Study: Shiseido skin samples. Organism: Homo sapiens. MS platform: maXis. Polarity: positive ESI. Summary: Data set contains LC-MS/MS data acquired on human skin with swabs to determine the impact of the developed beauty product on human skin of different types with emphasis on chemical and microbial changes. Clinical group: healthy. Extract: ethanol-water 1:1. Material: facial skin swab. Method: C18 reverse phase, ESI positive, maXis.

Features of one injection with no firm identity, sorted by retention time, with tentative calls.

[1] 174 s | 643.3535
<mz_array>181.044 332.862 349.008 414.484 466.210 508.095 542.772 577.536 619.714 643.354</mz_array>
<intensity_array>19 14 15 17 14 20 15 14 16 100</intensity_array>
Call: Best ion formula, uncertain: C27H56NaO15+. Another ion of the same compound would help confirm this. Some main peaks are unassigned, so the spectrum may be mixed.

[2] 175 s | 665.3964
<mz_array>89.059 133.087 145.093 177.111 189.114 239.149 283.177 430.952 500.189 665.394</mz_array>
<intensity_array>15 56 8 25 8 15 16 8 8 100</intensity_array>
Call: Best ion formula, uncertain: C29H61O16+. Another ion of the same compound would help confirm this.
Assigned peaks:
  665.394: C29H61O16+ (precursor)
  283.177: C12H27O7+
  239.149: C10H23O6+
  189.114: C9H17O4+
  177.111: C8H17O4+
  133.087: C6H13O3+
  89.059: C4H9O2+

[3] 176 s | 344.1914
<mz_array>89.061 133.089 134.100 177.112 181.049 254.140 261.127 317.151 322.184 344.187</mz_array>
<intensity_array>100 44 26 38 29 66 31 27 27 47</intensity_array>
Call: Low-mass fragments fit 89.061 C4H9O2+.

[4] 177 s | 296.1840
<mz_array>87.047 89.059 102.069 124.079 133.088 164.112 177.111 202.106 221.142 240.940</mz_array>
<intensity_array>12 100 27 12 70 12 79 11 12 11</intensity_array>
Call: Best ion formula, uncertain: C16H26NO4+. This scan alone may not settle the call.
Assigned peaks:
  202.106: C9H16NO4+

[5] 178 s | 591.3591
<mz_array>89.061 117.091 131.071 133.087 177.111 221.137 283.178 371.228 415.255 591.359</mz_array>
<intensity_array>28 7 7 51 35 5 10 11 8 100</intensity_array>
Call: [M+H]+ of C26H54O14, probably HO-PEG13-OH, OCCOCCOCCOCCOCCOCCOCCOCCOCCOCCOCCOCCOCCO. Class: Organooxygen compounds.
Possible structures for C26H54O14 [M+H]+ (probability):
  0.87 HO-PEG13-OH, OCCOCCOCCOCCOCCOCCOCCOCCOCCOCCOCCOCCOCCO
  0.13 none of these
Assigned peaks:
  591.359: C26H55O14+ (precursor)
  415.255: C18H39O10+
  371.228: C16H35O9+
  283.178: C12H27O7+
  221.137: C10H21O5+
  177.111: C8H17O4+
  133.087: C6H13O3+
  131.071: C6H11O3+
  117.091: C6H13O2+
  89.061: C4H9O2+

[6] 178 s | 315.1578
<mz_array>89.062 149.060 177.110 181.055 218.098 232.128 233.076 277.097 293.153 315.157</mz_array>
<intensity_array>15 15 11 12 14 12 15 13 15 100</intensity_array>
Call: Low-mass fragments fit 89.062 C4H9O2+.

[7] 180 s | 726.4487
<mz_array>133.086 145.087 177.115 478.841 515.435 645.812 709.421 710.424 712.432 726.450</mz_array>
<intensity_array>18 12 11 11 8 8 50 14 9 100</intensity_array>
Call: Tentative formulas, best first: C49H60NO4+ (69% of fragment height); C37H64N3O11+ (73% of fragment height); C44H60N3O6+ (73% of fragment height). Precursor loses NH3 to 709.421.

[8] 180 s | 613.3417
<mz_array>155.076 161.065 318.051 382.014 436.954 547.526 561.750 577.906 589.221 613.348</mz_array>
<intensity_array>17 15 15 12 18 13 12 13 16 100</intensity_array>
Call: The ion is C26H54NaO14+. Another ion of the same compound would help confirm this.

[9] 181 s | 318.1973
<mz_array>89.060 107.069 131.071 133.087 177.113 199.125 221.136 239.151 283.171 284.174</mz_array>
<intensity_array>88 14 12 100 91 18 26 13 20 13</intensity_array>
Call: Low-mass fragments fit 107.069 C4H11O3+, 89.060 C4H9O2+.

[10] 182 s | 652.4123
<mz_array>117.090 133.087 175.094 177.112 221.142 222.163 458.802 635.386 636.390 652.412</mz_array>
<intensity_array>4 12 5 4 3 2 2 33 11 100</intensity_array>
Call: [M+NH4]+ of C28H58O15, probably HO-PEG14-OH, OCCOCCOCCOCCOCCOCCOCCOCCOCCOCCOCCOCCOCCOCCO. Class: Organooxygen compounds.
Possible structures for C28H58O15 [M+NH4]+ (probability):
  0.78 HO-PEG14-OH, OCCOCCOCCOCCOCCOCCOCCOCCOCCOCCOCCOCCOCCOCCO
  0.22 none of these
Assigned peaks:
  652.412: C28H62NO15+ (precursor)
  635.386: C28H59O15+
  177.112: C8H17O4+
  133.087: C6H13O3+
  117.090: C6H13O2+

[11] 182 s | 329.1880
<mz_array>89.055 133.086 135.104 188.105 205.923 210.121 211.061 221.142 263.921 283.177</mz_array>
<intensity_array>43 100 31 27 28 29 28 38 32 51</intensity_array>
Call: Best ion formula, uncertain: C19H25N2O3+. This scan alone may not settle the call. Some main peaks are unassigned, so the spectrum may be mixed.

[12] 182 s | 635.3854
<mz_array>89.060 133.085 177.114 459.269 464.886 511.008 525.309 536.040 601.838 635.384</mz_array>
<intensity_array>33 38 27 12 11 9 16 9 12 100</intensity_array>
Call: Best ion formula, uncertain: C28H59O15+. This scan alone may not settle the call.

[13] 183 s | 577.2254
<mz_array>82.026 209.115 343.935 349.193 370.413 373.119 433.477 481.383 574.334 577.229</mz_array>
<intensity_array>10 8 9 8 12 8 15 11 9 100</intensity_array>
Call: Best ion formula, uncertain: C27H38NaO12+. Another ion of the same compound would help confirm this.

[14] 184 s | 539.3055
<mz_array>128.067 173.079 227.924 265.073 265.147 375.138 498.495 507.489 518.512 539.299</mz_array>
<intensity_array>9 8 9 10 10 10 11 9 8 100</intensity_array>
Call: Best ion formula, uncertain: C23H48NaO12+. Another ion of the same compound would help confirm this.

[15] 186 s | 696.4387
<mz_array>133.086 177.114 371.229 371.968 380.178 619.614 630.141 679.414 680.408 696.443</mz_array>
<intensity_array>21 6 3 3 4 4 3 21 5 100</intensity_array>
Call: Best ion formula, uncertain: C30H66NO16+.
Assigned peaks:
  696.443: C30H66NO16+ (precursor)
  680.408: C29H62NO16+
  679.414: C30H63O16+
  371.229: C16H35O9+
  177.114: C8H17O4+
  133.086: C6H13O3+

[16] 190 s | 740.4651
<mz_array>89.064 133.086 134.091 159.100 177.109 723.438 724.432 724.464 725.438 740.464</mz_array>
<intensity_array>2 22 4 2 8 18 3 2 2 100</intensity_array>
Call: [M+NH4]+ of C32H66O17; best candidate, uncertain: HO-PEG16-OH, OCCOCCOCCOCCOCCOCCOCCOCCOCCOCCOCCOCCOCCOCCOCCOCCO.
Possible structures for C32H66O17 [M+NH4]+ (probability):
  0.60 HO-PEG16-OH, OCCOCCOCCOCCOCCOCCOCCOCCOCCOCCOCCOCCOCCOCCOCCOCCO
  0.40 none of these
Assigned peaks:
  740.464: C32H70NO17+ (precursor)
  724.432: C31H66NO17+
  723.438: C32H67O17+
  159.100: C8H15O3+
  133.086: C6H13O3+

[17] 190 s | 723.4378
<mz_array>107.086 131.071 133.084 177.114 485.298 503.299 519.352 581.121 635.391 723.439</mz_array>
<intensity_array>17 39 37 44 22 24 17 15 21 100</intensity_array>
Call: Best ion formula, uncertain: C32H67O17+. This scan alone may not settle the call.

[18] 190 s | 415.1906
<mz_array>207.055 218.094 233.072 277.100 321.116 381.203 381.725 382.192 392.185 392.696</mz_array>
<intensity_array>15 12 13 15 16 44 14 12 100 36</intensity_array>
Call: Precursor loses H2S to 381.203.

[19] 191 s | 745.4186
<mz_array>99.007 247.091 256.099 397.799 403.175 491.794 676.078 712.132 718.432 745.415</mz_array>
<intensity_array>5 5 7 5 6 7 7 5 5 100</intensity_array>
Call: Best ion formula, uncertain: C32H66NaO17+. Another ion of the same compound would help confirm this.

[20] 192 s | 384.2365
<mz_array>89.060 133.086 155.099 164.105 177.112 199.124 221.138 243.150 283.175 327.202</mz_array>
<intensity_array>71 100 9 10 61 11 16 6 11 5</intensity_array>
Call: Best ion formula, uncertain: C18H35NNaO6+. Another ion of the same compound would help confirm this.
Assigned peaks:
  221.138: C10H21O5+
  177.112: C8H17O4+
  164.105: C8H15NNaO+
  133.086: C6H13O3+
  89.060: C4H9O2+

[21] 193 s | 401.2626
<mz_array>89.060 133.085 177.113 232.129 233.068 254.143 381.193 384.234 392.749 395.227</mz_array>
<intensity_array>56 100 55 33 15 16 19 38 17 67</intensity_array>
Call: Precursor loses NH3 to 384.234. Low-mass fragments fit 89.060 C4H9O2+.

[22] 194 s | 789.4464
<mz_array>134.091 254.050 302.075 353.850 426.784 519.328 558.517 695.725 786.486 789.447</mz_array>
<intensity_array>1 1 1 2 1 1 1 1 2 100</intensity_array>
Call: Best ion formula, uncertain: C34H70NaO18+. Another ion of the same compound would help confirm this.

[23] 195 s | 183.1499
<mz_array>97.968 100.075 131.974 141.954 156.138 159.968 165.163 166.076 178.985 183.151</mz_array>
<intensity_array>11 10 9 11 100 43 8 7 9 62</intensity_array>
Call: Ion C10H19N2O+, likely [M+H]+ of C10H18N2O; structure open.
Assigned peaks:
  183.151: C10H19N2O+ (precursor)
  156.138: C9H18NO+
  100.075: C5H10NO+

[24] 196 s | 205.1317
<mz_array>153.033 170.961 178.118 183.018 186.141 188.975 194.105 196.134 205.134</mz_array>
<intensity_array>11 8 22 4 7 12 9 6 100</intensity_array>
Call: The ion is C10H18N2NaO+. This scan alone may not settle the call.

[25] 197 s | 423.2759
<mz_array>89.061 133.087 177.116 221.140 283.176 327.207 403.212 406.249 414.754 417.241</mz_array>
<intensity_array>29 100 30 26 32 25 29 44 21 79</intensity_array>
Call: Precursor loses NH3 to 406.249. Low-mass fragments fit 89.061 C4H9O2+.

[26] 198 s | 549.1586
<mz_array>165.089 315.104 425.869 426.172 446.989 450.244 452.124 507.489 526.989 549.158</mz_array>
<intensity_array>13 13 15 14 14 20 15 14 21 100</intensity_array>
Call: Best ion formula, uncertain: C24H30NaO13+. Another ion of the same compound would help confirm this.

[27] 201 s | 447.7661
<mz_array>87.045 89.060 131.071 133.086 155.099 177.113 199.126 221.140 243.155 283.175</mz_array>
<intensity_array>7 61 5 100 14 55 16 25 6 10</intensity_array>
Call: Low-mass fragments fit 89.060 C4H9O2+, 87.045 C4H7O2+.

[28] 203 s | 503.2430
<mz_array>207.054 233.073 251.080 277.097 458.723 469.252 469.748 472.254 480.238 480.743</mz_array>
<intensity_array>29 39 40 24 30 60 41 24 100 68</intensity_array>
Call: Precursor loses H2S to 469.252.

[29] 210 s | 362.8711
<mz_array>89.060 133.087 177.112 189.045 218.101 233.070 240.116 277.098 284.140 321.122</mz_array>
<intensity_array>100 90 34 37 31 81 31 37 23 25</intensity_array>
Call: Low-mass fragments fit 89.060 C4H9O2+.

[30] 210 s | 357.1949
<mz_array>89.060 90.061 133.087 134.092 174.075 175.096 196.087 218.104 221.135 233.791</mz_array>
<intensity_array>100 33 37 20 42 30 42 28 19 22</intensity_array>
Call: Tentative formulas, best first: C17H30N2O4P+ (70% of fragment height). Low-mass fragments fit 89.060 C4H9O2+.

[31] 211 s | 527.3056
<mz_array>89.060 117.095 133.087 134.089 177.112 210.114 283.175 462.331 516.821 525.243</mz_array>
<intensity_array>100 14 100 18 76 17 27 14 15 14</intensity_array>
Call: Best ion formula, uncertain: C24H47O12+.
Possible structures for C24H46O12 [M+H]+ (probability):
  0.14 C#COCCOCCOCCOCCOCCOCCOCCOCCOCCOCCOCCO
  0.86 none of these
Assigned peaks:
  283.175: C12H27O7+
  177.112: C8H17O4+
  133.087: C6H13O3+
  89.060: C4H9O2+

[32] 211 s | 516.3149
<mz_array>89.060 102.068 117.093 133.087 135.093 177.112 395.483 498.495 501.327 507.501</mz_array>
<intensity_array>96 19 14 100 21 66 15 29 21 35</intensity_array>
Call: Low-mass fragments fit 89.060 C4H9O2+.

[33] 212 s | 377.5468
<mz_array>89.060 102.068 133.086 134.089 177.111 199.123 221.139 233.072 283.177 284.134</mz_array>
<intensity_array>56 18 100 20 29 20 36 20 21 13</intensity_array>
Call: Low-mass fragments fit 89.060 C4H9O2+.

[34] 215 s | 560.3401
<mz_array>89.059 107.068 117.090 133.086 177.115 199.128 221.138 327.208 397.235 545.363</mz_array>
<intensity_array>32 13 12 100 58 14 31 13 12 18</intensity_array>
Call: Low-mass fragments fit 89.059 C4H9O2+.
